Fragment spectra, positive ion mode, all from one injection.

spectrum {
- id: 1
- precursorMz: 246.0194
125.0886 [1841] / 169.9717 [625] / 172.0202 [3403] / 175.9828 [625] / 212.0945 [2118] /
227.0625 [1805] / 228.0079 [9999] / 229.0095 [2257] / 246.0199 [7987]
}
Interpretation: Precursor loses H2O to 228.0079, C2H2O3 to 172.0202. Retention time: 226 s.

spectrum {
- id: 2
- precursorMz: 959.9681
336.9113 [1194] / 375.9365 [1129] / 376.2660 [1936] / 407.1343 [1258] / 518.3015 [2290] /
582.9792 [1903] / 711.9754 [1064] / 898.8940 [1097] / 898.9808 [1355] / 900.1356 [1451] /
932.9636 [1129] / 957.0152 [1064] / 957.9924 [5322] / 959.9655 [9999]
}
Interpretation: Precursor loses HCN to 932.9636. Retention time: 320 s.

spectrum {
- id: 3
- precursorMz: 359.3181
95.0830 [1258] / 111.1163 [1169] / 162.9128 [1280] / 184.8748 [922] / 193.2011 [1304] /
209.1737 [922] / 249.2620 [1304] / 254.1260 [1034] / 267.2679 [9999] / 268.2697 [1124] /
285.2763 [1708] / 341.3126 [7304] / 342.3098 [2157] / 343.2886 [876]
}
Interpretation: Ion formula probably C21H43O4+. (p = 0.64). Retention time: 469 s.
Peak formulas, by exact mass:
111.1163 C8H15+
267.2679 C18H35O+ (loss of C3H8O3)
285.2763 C18H37O2+ (loss of C3H6O2)

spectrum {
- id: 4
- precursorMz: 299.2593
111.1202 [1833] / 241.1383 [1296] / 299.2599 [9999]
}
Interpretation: Ion formula probably C18H35O3+. Possibly formed in the source. Retention time: 560 s.

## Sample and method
Sample origin: Staphylococcus aureus
MS platform: maXis
Preparation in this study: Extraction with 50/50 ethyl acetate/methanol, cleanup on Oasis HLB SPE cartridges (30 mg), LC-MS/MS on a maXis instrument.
Clinical group: atopic dermatitis
Material: bacterial isolate extract
Extract: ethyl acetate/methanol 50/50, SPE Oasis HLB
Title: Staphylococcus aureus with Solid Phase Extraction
